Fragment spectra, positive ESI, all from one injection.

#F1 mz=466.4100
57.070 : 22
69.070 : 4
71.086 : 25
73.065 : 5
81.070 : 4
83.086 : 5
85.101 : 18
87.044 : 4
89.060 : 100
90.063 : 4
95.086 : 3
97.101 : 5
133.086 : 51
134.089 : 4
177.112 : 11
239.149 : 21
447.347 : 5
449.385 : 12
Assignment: [M+NH4]+ of C25H52O6; a weak lead is CCCCCCCCCCCCCCCOCCOCCOCCOCCOCCO or something close to it. Likely class: Organooxygen compounds. Estimated probability 0.55. Eluted at 5.2 min.
Possible structures for C25H52O6 [M+NH4]+ (probability): CCCCCCCCCCCCCCCOCCOCCOCCOCCOCCO: 0.55 | not listed: 0.45
Annotated peaks: m/z 57.070 C4H9+ | m/z 71.086 C5H11+ | m/z 73.065 C4H9O+ | m/z 81.070 C6H9+ | m/z 83.086 C6H11+ | m/z 85.101 C6H13+ | m/z 97.101 C7H13+ | m/z 239.149 C10H23O6+ | m/z 449.385 C25H53O6+ (NH3 lost)

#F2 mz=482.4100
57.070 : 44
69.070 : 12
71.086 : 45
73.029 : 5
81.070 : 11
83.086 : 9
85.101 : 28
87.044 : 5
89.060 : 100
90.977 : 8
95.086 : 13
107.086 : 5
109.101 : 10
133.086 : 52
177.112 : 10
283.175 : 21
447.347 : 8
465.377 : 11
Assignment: Low-mass fragments fit 109.101 C8H13+, 95.086 C7H11+, 89.060 C4H9O2+, 85.101 C6H13+, 83.086 C6H11+, 81.070 C6H9+, 71.086 C5H11+, 69.070 C5H9+, 57.070 C4H9+. Possible markers: 89.060 (polyethylene glycol unit). No formula scored well. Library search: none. Eluted at 5.3 min.

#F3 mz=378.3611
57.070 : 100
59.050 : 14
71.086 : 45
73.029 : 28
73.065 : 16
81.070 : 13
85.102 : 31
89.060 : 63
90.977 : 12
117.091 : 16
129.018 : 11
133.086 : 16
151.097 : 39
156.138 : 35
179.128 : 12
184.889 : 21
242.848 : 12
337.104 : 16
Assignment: Low-mass fragments fit 89.060 C4H9O2+, 85.102 C6H13+, 81.070 C6H9+, 73.065 C4H9O+, 73.029 C3H5O2+, 71.086 C5H11+, 59.050 C3H7O+, 57.070 C4H9+. Possible markers: 89.060 (polyethylene glycol unit). No formula scored well. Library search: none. Eluted at 5.3 min.

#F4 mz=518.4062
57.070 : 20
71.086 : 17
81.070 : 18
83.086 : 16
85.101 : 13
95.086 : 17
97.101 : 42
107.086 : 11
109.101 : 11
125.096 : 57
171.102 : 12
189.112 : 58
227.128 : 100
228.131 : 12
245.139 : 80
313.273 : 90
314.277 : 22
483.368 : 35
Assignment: Ion formula probably C28H56NO7+. Eluted at 5.2 min.
Annotated peaks: m/z 57.070 C4H9+ | m/z 71.086 C5H11+ | m/z 81.070 C6H9+ | m/z 83.086 C6H11+ | m/z 85.101 C6H13+ | m/z 95.086 C7H11+ | m/z 97.101 C7H13+ | m/z 107.086 C8H11+ | m/z 109.101 C8H13+ | m/z 171.102 C9H15O3+ | m/z 189.112 C9H17O4+ | m/z 227.128 C12H19O4+ | m/z 245.139 C12H21O5+ | m/z 313.273 C19H37O3+ | m/z 483.368 C28H51O6+ (H2O + NH3 lost)

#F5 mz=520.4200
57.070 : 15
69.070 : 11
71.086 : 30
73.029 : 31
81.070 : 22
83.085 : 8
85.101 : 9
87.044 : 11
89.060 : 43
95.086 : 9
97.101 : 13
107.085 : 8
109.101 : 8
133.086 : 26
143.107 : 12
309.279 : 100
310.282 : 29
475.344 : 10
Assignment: Ion C28H58NO7+, likely [M+NH4]+ of C28H54O7; structure open. Likely class: Fatty Acyls. Estimated probability 0.92. Eluted at 5.3 min.
Annotated peaks: m/z 57.070 C4H9+ | m/z 69.070 C5H9+ | m/z 71.086 C5H11+ | m/z 73.029 C3H5O2+ | m/z 81.070 C6H9+ | m/z 83.085 C6H11+ | m/z 85.101 C6H13+ | m/z 87.044 C4H7O2+ | m/z 95.086 C7H11+ | m/z 97.101 C7H13+ | m/z 107.085 C8H11+ | m/z 109.101 C8H13+ | m/z 143.107 C8H15O2+

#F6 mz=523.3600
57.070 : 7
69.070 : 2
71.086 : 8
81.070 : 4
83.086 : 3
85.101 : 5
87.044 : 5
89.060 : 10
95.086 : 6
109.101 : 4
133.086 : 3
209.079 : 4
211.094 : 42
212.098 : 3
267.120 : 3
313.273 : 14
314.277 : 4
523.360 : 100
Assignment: Ion formula probably C28H52NaO7+. Eluted at 5.2 min.
Annotated peaks: m/z 57.070 C4H9+ | m/z 69.070 C5H9+ | m/z 71.086 C5H11+ | m/z 81.070 C6H9+ | m/z 83.086 C6H11+ | m/z 85.101 C6H13+ | m/z 87.044 C4H7O2+ | m/z 95.086 C7H11+ | m/z 109.101 C8H13+ | m/z 209.079 C9H14NaO4+ | m/z 211.094 C9H16NaO4+ | m/z 267.120 C12H20NaO5+ | m/z 313.273 C19H37O3+ | m/z 523.360 precursor

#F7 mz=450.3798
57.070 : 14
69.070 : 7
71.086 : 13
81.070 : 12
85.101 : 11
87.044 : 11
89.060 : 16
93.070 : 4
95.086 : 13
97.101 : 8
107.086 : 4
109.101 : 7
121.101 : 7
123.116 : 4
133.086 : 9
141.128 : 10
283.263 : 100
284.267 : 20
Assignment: Composition C24H52NO6+; not identified further. Eluted at 5.2 min.

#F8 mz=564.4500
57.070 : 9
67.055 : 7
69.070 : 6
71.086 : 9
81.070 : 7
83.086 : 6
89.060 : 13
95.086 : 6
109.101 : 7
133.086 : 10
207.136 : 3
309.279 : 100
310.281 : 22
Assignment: [M+NH4]+ of C30H58O8; a weak lead is CCCCCCCCC=CCCCCCCCC(=O)OCCOCCOCCOCCOCCOCCO or something close to it. Likely class: Fatty Acyls. Estimated probability 0.68. Eluted at 5.3 min.
Possible structures for C30H58O8 [M+NH4]+ (probability): CCCCCCCCC=CCCCCCCCC(=O)OCCOCCOCCOCCOCCOCCO: 0.68 | not listed: 0.32
Annotated peaks: m/z 57.070 C4H9+ | m/z 67.055 C5H7+ | m/z 69.070 C5H9+ | m/z 71.086 C5H11+ | m/z 81.070 C6H9+ | m/z 83.086 C6H11+ | m/z 95.086 C7H11+ | m/z 109.101 C8H13+ | m/z 309.279 C20H37O2+

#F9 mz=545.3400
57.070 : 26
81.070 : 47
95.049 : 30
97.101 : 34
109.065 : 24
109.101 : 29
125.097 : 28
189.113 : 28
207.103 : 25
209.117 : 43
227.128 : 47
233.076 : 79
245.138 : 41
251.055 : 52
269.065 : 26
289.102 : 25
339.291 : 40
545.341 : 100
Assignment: Low-mass fragments fit 109.101 C8H13+, 97.101 C7H13+, 81.070 C6H9+, 57.070 C4H9+. No formula scored well. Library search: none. Eluted at 5.3 min.

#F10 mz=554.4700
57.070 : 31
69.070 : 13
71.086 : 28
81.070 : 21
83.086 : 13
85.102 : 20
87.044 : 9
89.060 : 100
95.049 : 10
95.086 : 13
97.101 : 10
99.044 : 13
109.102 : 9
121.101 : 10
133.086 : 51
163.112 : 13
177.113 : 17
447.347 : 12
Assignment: Low-mass fragments fit 163.112 C11H15O+, 109.102 C8H13+, 97.101 C7H13+, 95.086 C7H11+, 89.060 C4H9O2+, 87.044 C4H7O2+, 85.102 C6H13+, 83.086 C6H11+, 81.070 C6H9+, 71.086 C5H11+, 69.070 C5H9+, 57.070 C4H9+. Possible markers: 89.060 (polyethylene glycol unit). No formula scored well. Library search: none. Eluted at 5.2 min.

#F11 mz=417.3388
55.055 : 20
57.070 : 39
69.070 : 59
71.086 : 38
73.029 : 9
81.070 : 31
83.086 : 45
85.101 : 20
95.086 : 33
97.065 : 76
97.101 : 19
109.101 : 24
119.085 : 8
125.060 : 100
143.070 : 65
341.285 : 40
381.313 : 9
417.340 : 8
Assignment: Ion formula probably C27H45O3+. A better scan would help confirm this. Estimated probability 0.76. Eluted at 5.2 min.
Possible structures for C27H44O3 [M+H]+ (probability): Calcitriol, C=C1C(=CC=C2CCCC3(C)C2CCC3C(C)CCCC(C)(C)O)CC(O)CC1O: 0.05 | C=C1CCC(O)C(O)C1=CC=C1CCCC2(C)C1CCC2C(C)CCCC(C)(C)O: 0.03 | Tacalcitol, C=C1C(=CC=C2CCCC3(C)C2CCC3C(C)CCC(O)C(C)C)CC(O)CC1O: 0.03 | not listed: 0.89
Annotated peaks: m/z 55.055 C4H7+ | m/z 57.070 C4H9+ | m/z 69.070 C5H9+ | m/z 71.086 C5H11+ | m/z 73.029 C3H5O2+ | m/z 81.070 C6H9+ | m/z 83.086 C6H11+ | m/z 85.101 C6H13+ | m/z 95.086 C7H11+ | m/z 97.065 C6H9O+ | m/z 97.101 C7H13+ | m/z 109.101 C8H13+ | m/z 119.085 C9H11+ | m/z 125.060 C7H9O2+ | m/z 143.070 C7H11O3+ | m/z 341.285 C24H37O+ (C3H8O2 lost) | m/z 417.340 precursor

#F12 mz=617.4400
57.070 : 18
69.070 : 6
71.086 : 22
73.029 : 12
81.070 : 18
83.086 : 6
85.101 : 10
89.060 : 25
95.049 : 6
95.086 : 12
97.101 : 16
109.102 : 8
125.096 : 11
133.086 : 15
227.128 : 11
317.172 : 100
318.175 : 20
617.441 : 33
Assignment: Low-mass fragments fit 109.102 C8H13+, 97.101 C7H13+, 95.086 C7H11+, 89.060 C4H9O2+, 85.101 C6H13+, 83.086 C6H11+, 81.070 C6H9+, 73.029 C3H5O2+, 71.086 C5H11+, 69.070 C5H9+, 57.070 C4H9+. Possible markers: 89.060 (polyethylene glycol unit). No formula scored well. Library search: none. Eluted at 5.3 min.

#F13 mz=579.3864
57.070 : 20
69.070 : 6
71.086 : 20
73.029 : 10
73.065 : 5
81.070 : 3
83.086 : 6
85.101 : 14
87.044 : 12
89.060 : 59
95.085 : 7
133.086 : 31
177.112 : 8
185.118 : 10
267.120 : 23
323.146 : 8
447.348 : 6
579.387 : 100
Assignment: Ion formula probably C31H56NaO8+. Estimated probability 0.63. Eluted at 5.2 min.
Annotated peaks: m/z 57.070 C4H9+ | m/z 69.070 C5H9+ | m/z 71.086 C5H11+ | m/z 73.029 C3H5O2+ | m/z 73.065 C4H9O+ | m/z 81.070 C6H9+ | m/z 83.086 C6H11+ | m/z 85.101 C6H13+ | m/z 87.044 C4H7O2+ | m/z 95.085 C7H11+ | m/z 185.118 C10H17O3+ | m/z 267.120 C12H20NaO5+ | m/z 323.146 C15H24NaO6+ | m/z 447.348 C28H47O4+ (C3H9NaO4 lost) | m/z 579.387 precursor

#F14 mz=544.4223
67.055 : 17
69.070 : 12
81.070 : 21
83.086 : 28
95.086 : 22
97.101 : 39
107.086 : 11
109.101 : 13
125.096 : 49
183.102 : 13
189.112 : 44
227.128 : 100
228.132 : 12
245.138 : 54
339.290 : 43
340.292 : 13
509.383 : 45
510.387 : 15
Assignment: Ion formula probably C30H58NO7+. Eluted at 5.3 min.
Annotated peaks: m/z 67.055 C5H7+ | m/z 69.070 C5H9+ | m/z 81.070 C6H9+ | m/z 83.086 C6H11+ | m/z 95.086 C7H11+ | m/z 97.101 C7H13+ | m/z 107.086 C8H11+ | m/z 109.101 C8H13+ | m/z 183.102 C10H15O3+ | m/z 189.112 C9H17O4+ | m/z 227.128 C12H19O4+ | m/z 245.138 C12H21O5+ | m/z 339.290 C21H39O3+ | m/z 509.383 C30H53O6+ (H2O + NH3 lost)

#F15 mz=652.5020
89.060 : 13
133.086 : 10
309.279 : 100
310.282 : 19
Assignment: [M+NH4]+ of C34H66O10; a weak lead is CCCCCCCCC=CCCCCCCCC(=O)OCCOCCOCCOCCOCCOCCOCCOCCO or something close to it. Likely class: Fatty Acyls. Estimated probability 0.59. Eluted at 5.2 min.
Possible structures for C34H66O10 [M+NH4]+ (probability): CCCCCCCCC=CCCCCCCCC(=O)OCCOCCOCCOCCOCCOCCOCCOCCO: 0.59 | not listed: 0.41
Annotated peaks: m/z 309.279 C20H37O2+

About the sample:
Species: Homo sapiens
Acquired on: Q Exactive
This injection: time: day 6; extract: ethanol-water (9:1); material: oral cavity swab; method: C18 reverse phase, positive ESI, Q Exactive
